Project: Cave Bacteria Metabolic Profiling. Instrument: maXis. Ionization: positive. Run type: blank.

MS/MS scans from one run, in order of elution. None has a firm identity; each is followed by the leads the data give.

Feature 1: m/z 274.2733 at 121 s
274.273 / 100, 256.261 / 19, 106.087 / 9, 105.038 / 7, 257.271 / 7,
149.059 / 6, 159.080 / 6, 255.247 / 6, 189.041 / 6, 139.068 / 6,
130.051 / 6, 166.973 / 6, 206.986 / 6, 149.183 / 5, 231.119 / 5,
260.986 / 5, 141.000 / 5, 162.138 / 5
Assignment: Best ion formula, uncertain: C16H36NO2+.

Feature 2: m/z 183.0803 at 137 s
105.033 / 100 <C7H5O+ (loss of C6H6)>, 183.084 / 14, 96.941 / 10, 109.974 / 10, 115.052 / 8,
54.918 / 8, 100.074 / 8, 154.071 / 7, 156.031 / 7, 116.076 / 6,
126.050 / 6, 151.075 / 6, 106.038 / 6, 142.016 / 6, 159.090 / 6,
145.098 / 6, 162.975 / 6, 114.944 / 6
Assignment: Best ion formula, uncertain: C13H11O+. (p = 0.85).
Chance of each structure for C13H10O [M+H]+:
Benzophenone, O=C(c1ccccc1)c1ccccc1 0.24
Atractylodin, CC=CC#CC#CC=Cc1ccco1 0.16
C=CCC#CC#CC=Cc1ccco1 (in silico) 0.04
other 0.56

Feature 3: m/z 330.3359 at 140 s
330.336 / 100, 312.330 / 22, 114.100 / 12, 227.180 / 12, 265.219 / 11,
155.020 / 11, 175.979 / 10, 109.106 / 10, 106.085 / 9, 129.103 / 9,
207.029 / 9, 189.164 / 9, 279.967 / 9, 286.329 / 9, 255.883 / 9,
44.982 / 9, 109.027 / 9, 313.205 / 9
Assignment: Best ion formula, uncertain: C20H44NO2+. A better scan would help confirm this.

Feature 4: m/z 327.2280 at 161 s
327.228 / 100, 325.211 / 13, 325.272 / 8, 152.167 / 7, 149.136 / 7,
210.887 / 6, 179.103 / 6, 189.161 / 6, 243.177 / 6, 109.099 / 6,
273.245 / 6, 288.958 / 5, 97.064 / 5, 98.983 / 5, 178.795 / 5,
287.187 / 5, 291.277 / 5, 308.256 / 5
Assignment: Composition C20H32NaO2+; not identified further. This ion alone may not settle the call.

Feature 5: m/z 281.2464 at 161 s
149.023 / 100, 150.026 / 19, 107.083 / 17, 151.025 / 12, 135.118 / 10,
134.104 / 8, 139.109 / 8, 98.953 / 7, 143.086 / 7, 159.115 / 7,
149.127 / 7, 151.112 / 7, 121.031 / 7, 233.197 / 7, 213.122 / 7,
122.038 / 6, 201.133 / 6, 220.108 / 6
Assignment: Small ions: 135.118 C10H15+. No confident formula. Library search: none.

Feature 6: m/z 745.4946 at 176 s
195.001 / 100, 551.500 / 27, 745.488 / 18, 176.995 / 12, 197.006 / 9,
552.505 / 8, 591.503 / 6, 196.002 / 6, 66.019 / 6, 207.996 / 6,
367.929 / 5, 123.114 / 5, 173.097 / 5 <C12H13O+>, 111.118 / 5 <C8H15+>, 256.070 / 5,
389.132 / 5, 166.890 / 5, 346.786 / 5
Assignment: Best ion formula, uncertain: C38H75NaO10P+.

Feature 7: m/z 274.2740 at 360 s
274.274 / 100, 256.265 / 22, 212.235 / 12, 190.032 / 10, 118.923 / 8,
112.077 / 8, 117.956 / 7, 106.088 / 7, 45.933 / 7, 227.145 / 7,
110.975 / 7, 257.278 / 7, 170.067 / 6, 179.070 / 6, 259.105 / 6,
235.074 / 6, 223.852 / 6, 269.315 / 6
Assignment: Best ion formula, uncertain: C16H36NO2+.

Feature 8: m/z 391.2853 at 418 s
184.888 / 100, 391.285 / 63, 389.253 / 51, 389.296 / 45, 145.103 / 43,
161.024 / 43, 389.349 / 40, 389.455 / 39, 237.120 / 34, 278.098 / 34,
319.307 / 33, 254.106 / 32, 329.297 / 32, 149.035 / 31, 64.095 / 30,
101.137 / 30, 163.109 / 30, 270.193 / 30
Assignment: Best ion formula, uncertain: C24H39O4+. A better scan would help confirm this. Some main peaks are unassigned, so the spectrum may be mixed.

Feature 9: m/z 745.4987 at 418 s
195.003 / 100 <C3H9NaO6P+>, 745.502 / 20 <precursor>, 551.501 / 19, 552.507 / 8, 551.569 / 7,
475.252 / 7, 240.083 / 6, 429.235 / 5 <C20H39NaO6P+>, 96.088 / 5, 196.005 / 5,
212.088 / 5, 261.076 / 5, 573.475 / 5, 253.248 / 4, 109.096 / 4,
430.247 / 4, 453.237 / 4, 602.779 / 4
Assignment: Best ion formula, uncertain: C38H75NaO10P+.

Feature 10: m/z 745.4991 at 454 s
195.003 / 100 <C3H9NaO6P+>, 745.491 / 23 <precursor>, 551.502 / 12, 553.535 / 10 <C37H70NaO+>, 573.485 / 10,
582.869 / 10, 462.861 / 9, 215.247 / 9, 196.017 / 8, 457.760 / 8,
520.974 / 8, 380.303 / 8, 594.439 / 8, 176.990 / 8, 464.856 / 8,
344.803 / 7, 242.926 / 7, 681.795 / 7
Assignment: C38H75NaO10P+; most likely C38H75O10P as [M+Na]+. No structure assigned. Likely class: Glycerophospholipids. (p = 0.74)

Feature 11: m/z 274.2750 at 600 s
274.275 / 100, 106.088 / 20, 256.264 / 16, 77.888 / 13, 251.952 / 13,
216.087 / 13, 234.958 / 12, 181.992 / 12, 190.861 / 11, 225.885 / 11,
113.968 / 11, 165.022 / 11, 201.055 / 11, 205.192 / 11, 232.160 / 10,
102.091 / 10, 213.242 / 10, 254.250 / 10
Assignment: Best ion formula, uncertain: C16H36NO2+.

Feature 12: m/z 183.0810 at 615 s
105.035 / 100 <C7H5O+ (loss of C6H6)>, 106.037 / 13, 107.042 / 10, 115.054 / 8 <C9H7+ (loss of C4H4O)>, 131.074 / 6,
179.062 / 5, 140.107 / 5, 169.081 / 5, 137.107 / 5, 97.970 / 5,
107.026 / 5, 126.967 / 5, 181.119 / 5, 116.967 / 4, 181.075 / 4,
93.080 / 4
Assignment: C13H11O+; most likely C13H10O as [M+H]+. No structure assigned. A better scan would help confirm this. (p = 0.81).
Chance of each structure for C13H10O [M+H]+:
Benzophenone, O=C(c1ccccc1)c1ccccc1 0.35
other 0.65

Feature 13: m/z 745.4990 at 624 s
195.003 / 100 <C3H9NaO6P+>, 745.493 / 18 <precursor>, 551.503 / 15, 430.281 / 10, 552.504 / 9,
176.990 / 7, 109.108 / 7, 145.911 / 7, 193.009 / 7, 619.319 / 7,
431.102 / 6, 371.186 / 6, 400.174 / 6, 305.212 / 6, 320.879 / 6,
743.465 / 6, 298.048 / 6, 240.080 / 6
Assignment: Best ion formula, uncertain: C38H75NaO10P+.

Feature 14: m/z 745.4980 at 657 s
195.003 / 100, 745.494 / 29 <precursor>, 551.501 / 27, 574.492 / 9, 552.506 / 8,
109.097 / 8, 151.150 / 7, 240.079 / 7, 475.246 / 6 <C21H41NaO8P+>, 553.510 / 6,
115.036 / 6 <C3H8NaO3+>, 121.028 / 6 <C7H5O2+>, 111.113 / 5, 123.120 / 5, 302.844 / 5,
354.063 / 5, 194.944 / 5, 207.213 / 5 <C15H27+>
Assignment: Best ion formula, uncertain: C38H75NaO10P+.

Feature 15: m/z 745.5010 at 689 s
195.004 / 100, 551.508 / 24, 745.498 / 23 <precursor>, 173.135 / 10, 475.247 / 10,
574.471 / 10, 503.595 / 9, 151.147 / 9, 343.900 / 9, 176.986 / 9,
123.116 / 9 <C9H15+>, 576.304 / 9, 195.999 / 9, 235.242 / 9, 374.880 / 9,
193.869 / 8, 326.932 / 8, 335.142 / 8
Assignment: Best ion formula, uncertain: C38H75NaO10P+.
